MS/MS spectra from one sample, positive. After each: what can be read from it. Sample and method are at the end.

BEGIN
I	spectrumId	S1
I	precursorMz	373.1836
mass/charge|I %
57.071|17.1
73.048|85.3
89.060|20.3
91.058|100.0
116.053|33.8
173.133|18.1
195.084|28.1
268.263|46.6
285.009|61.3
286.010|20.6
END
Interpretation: Small ions: 89.060 C4H9O2+. Often a marker: 89.060 (polyethylene glycol unit); isomers are possible. Retention 1800 s.

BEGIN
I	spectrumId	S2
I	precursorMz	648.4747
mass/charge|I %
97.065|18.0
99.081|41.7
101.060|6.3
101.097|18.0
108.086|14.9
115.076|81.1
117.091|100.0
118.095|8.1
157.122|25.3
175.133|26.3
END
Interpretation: Small ions: 117.091 C6H13O2+, 115.076 C6H11O2+, 101.097 C6H13O+, 101.060 C5H9O2+, 99.081 C6H11O+, 97.065 C6H9O+. Retention 1800 s.

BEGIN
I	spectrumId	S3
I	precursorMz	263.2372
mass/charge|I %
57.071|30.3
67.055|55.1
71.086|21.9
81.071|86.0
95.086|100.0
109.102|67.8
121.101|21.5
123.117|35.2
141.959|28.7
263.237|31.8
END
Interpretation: Small ions: 123.117 C9H15+, 121.101 C9H13+, 109.102 C8H13+, 95.086 C7H11+, 81.071 C6H9+, 71.086 C5H11+, 67.055 C5H7+. Retention 1800 s.

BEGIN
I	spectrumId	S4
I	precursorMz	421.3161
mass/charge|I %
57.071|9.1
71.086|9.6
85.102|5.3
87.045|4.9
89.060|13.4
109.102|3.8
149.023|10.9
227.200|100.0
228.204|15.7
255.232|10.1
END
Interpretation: Small ions: 89.060 C4H9O2+, 85.102 C6H13+, 71.086 C5H11+, 57.071 C4H9+. Retention 1801 s.

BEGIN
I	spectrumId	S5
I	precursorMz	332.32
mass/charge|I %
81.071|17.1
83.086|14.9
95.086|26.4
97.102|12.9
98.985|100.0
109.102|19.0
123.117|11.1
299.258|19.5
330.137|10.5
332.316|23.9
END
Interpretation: Small ions: 123.117 C9H15+, 109.102 C8H13+, 97.102 C7H13+, 95.086 C7H11+, 83.086 C6H11+, 81.071 C6H9+. Retention 1801 s.

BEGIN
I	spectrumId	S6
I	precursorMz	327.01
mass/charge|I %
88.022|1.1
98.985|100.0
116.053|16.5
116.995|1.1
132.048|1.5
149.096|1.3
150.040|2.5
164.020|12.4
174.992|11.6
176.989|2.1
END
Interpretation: Unknown. Retention 1801 s.

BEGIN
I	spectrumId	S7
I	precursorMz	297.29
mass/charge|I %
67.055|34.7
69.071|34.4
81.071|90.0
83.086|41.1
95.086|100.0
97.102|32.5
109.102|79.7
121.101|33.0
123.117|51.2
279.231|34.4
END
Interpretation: Small ions: 123.117 C9H15+, 109.102 C8H13+, 97.102 C7H13+, 95.086 C7H11+, 83.086 C6H11+, 81.071 C6H9+, 69.071 C5H9+, 67.055 C5H7+. Retention 1802 s.

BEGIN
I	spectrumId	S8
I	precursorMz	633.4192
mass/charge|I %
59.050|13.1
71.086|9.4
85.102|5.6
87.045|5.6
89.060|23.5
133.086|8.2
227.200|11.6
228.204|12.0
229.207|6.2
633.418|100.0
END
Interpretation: Small ions: 89.060 C4H9O2+, 87.045 C4H7O2+, 85.102 C6H13+, 71.086 C5H11+, 59.050 C3H7O+. Often a marker: 89.060 (polyethylene glycol unit); isomers are possible. Retention 1802 s.

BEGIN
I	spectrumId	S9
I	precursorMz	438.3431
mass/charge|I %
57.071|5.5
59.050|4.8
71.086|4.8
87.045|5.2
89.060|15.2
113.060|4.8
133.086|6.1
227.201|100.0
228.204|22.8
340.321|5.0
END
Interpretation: Small ions: 89.060 C4H9O2+, 87.045 C4H7O2+, 57.071 C4H9+. Often a marker: 89.060 (polyethylene glycol unit); isomers are possible. Retention 1803 s.

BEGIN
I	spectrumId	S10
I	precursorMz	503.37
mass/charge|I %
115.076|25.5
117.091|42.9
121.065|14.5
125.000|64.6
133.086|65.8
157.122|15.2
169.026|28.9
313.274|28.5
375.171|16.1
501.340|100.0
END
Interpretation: Small ions: 121.065 C8H9O+, 117.091 C6H13O2+, 115.076 C6H11O2+. Retention 1803 s.

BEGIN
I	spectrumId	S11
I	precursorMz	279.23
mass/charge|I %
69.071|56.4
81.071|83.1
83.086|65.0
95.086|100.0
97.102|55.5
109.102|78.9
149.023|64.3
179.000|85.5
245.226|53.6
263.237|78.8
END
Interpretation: Small ions: 97.102 C7H13+, 83.086 C6H11+, 69.071 C5H9+. Retention 1803 s.

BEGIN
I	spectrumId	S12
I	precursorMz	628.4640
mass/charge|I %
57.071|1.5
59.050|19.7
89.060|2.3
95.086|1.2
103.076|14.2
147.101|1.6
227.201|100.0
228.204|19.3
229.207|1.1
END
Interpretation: Small ions: 103.076 C5H11O2+, 59.050 C3H7O+. Retention 1803 s.

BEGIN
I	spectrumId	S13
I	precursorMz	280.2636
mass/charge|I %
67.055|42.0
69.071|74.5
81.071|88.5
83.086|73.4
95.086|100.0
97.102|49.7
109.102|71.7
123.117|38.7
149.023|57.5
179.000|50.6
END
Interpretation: Small ions: 123.117 C9H15+, 109.102 C8H13+, 97.102 C7H13+, 95.086 C7H11+, 83.086 C6H11+, 81.071 C6H9+, 69.071 C5H9+, 67.055 C5H7+. Retention 1803 s.

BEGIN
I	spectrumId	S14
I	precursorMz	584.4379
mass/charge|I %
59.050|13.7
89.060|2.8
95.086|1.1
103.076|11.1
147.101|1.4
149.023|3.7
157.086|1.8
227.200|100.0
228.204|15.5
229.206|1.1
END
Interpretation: Small ions: 103.076 C5H11O2+, 59.050 C3H7O+. Retention 1804 s.

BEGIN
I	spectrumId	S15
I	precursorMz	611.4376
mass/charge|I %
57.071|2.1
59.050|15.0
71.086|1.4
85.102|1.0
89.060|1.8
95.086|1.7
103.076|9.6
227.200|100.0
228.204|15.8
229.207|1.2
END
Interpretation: Small ions: 103.076 C5H11O2+, 59.050 C3H7O+. Retention 1804 s.

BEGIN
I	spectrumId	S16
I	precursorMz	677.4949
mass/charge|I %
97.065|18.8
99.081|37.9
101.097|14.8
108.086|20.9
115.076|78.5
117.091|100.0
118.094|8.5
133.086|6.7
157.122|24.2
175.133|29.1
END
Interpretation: Small ions: 117.091 C6H13O2+, 115.076 C6H11O2+, 101.097 C6H13O+, 99.081 C6H11O+, 97.065 C6H9O+. Retention 1805 s.

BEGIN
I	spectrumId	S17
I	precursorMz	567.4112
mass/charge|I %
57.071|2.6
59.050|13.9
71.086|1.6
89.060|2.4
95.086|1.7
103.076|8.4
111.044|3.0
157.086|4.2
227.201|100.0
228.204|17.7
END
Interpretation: Small ions: 103.076 C5H11O2+, 59.050 C3H7O+. Retention 1805 s.

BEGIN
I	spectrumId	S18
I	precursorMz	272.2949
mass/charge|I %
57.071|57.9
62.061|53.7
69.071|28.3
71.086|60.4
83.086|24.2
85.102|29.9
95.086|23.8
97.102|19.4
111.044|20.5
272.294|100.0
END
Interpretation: Small ions: 85.102 C6H13+, 71.086 C5H11+, 69.071 C5H9+, 62.061 C2H8NO+. Retention 1805 s.

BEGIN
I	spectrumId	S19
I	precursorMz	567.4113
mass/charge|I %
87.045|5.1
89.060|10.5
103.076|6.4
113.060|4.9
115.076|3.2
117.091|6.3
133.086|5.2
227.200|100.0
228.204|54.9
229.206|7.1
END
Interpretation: Small ions: 117.091 C6H13O2+, 103.076 C5H11O2+, 89.060 C4H9O2+, 87.045 C4H7O2+. Retention 1805 s.

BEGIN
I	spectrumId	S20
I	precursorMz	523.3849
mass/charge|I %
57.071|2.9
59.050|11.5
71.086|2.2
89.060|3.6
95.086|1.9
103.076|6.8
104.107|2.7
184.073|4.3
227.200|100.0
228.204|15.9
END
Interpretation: Small ions: 103.076 C5H11O2+, 59.050 C3H7O+. Retention 1806 s.

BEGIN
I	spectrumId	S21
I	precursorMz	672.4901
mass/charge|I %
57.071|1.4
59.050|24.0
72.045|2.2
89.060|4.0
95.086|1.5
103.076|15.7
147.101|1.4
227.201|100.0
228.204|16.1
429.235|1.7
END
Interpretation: Small ions: 103.076 C5H11O2+, 59.050 C3H7O+. Retention 1807 s.

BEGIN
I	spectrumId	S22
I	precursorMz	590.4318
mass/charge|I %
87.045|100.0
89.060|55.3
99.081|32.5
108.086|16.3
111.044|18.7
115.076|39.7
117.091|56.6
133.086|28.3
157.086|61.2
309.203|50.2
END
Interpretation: Small ions: 117.091 C6H13O2+, 115.076 C6H11O2+, 111.044 C6H7O2+, 99.081 C6H11O+, 89.060 C4H9O2+, 87.045 C4H7O2+. Often a marker: 89.060 (polyethylene glycol unit); isomers are possible. Retention 1807 s.

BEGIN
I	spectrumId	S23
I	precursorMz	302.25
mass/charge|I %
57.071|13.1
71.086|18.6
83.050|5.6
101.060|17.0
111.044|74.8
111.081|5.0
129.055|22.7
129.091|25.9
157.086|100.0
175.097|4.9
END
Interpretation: Small ions: 111.081 C7H11O+, 101.060 C5H9O2+, 83.050 C5H7O+, 71.086 C5H11+. Retention 1808 s.

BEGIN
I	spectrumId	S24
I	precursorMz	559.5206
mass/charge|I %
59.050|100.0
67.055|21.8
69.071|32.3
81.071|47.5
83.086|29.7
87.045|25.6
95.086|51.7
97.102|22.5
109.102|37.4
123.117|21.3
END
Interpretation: Small ions: 123.117 C9H15+, 109.102 C8H13+, 97.102 C7H13+, 95.086 C7H11+, 87.045 C4H7O2+, 83.086 C6H11+, 81.071 C6H9+, 69.071 C5H9+, 67.055 C5H7+. Retention 1808 s.

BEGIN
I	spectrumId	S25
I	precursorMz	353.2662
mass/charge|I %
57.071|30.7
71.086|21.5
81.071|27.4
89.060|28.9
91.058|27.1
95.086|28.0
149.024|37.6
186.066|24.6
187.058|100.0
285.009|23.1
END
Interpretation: Small ions: 95.086 C7H11+, 89.060 C4H9O2+, 81.071 C6H9+, 71.086 C5H11+. Often a marker: 89.060 (polyethylene glycol unit); isomers are possible. Retention 1808 s.

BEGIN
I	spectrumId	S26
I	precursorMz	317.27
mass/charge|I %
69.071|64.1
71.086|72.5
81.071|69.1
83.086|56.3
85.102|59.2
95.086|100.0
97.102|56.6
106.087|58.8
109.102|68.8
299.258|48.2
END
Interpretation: Small ions: 109.102 C8H13+, 106.087 C4H12NO2+, 97.102 C7H13+, 95.086 C7H11+, 85.102 C6H13+, 83.086 C6H11+, 81.071 C6H9+, 71.086 C5H11+, 69.071 C5H9+. Retention 1808 s.

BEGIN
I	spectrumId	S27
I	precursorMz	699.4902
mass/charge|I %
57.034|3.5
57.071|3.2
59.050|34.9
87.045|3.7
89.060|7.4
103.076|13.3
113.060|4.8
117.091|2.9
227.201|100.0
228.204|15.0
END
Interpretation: Small ions: 103.076 C5H11O2+, 89.060 C4H9O2+, 59.050 C3H7O+. Retention 1808 s.

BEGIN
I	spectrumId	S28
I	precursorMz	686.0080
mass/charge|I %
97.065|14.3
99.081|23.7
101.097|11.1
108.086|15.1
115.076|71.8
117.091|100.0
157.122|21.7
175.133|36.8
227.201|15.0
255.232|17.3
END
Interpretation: Small ions: 117.091 C6H13O2+, 115.076 C6H11O2+, 101.097 C6H13O+, 99.081 C6H11O+, 97.065 C6H9O+. Retention 1809 s.

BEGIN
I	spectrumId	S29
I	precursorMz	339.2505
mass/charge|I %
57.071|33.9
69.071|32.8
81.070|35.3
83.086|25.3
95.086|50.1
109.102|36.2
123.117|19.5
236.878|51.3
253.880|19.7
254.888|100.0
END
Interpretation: Small ions: 123.117 C9H15+, 109.102 C8H13+, 95.086 C7H11+, 83.086 C6H11+, 81.070 C6H9+, 69.071 C5H9+, 57.071 C4H9+. Retention 1809 s.

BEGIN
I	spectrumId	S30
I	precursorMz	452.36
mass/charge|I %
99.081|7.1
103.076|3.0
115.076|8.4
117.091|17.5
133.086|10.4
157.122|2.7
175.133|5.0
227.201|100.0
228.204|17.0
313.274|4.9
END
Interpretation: Small ions: 117.091 C6H13O2+, 115.076 C6H11O2+, 99.081 C6H11O+. Retention 1809 s.

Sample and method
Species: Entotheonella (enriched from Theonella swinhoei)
Mass spectrometer: Q Exactive
Data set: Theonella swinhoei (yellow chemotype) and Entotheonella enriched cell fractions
